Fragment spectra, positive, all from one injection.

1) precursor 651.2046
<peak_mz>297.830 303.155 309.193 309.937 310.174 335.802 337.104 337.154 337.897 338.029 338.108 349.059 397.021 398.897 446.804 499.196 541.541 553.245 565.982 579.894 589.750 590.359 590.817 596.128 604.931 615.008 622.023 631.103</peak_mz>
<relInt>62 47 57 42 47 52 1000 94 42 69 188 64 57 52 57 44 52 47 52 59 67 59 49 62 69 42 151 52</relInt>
<ion>"" "C16H24NaO4+" "" "" "" "" "C18H18NaO5+" "C23H22NaO+" "" "" "" "" "" "" "" "" "" "" "" "" "" "" "" "" "" "" "" ""</ion>
Tentative composition C32H36NaO13+. tR 174 s.

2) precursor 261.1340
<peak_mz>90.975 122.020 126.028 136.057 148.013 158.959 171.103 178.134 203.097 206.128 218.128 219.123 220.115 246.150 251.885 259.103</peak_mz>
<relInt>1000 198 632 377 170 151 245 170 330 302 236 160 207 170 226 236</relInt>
Precursor loses C2H2O to 219.123, HNCO to 218.128. tR 566 s.

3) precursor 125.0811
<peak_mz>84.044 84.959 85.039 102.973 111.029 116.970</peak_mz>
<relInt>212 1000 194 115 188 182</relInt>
Not annotated. tR 300 s.

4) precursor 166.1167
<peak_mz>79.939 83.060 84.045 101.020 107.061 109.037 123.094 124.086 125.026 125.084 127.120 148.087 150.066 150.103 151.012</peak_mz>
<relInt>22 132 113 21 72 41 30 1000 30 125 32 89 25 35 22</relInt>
Tentative composition C8H13N4+. The selected precursor is its M+1 isotope peak. tR 528 s.

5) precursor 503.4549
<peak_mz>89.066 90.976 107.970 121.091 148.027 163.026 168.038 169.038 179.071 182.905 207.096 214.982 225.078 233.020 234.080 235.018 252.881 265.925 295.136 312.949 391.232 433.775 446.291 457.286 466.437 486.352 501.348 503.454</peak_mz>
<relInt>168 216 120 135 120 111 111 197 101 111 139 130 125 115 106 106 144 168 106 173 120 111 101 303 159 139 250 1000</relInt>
Tentative composition C28H55N8+. tR 540 s.

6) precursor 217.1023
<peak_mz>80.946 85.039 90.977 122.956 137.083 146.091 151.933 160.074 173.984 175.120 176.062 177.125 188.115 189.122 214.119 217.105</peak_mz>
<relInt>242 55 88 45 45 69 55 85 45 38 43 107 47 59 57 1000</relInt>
Low-mass fragments fit 146.091 C5H12N3O2+, 85.039 C3H5N2O+. tR 538 s.

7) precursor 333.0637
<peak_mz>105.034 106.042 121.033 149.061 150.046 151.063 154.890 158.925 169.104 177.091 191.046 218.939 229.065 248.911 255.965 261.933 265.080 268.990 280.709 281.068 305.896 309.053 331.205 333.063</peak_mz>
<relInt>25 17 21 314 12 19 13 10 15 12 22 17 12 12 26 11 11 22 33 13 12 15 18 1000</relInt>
<ion>"C7H5O+" "" "C4H9O2S+" "" "" "" "" "" "" "" "" "" "" "" "" "" "" "" "" "" "" "" "" "C12H14N4NaO4S+ precursor"</ion>
[M+Na]+ of C12H14N4O4S; probably Sulfadimethoxine, COc1cc(NS(=O)(=O)c2ccc(N)cc2)nc(OC)n1 or a near isomer. This ion alone may not settle the call. tR 197 s.

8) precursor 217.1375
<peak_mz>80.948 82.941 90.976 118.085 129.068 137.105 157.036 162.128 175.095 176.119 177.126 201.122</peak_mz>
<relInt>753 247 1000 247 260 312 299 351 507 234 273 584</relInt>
Unassigned. tR 603 s.

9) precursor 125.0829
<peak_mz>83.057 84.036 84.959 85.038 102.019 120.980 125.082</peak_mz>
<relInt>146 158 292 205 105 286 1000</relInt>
Tentative composition C5H9N4+. This scan alone may not settle the call. tR 368 s.

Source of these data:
Acquired on: impact
Sample: method: C18 reverse phase, ESI positive, Maxis Impact HD; run type: standard
Title: Malawi Legume Study
Tags: Stool, metabolomics
Accession: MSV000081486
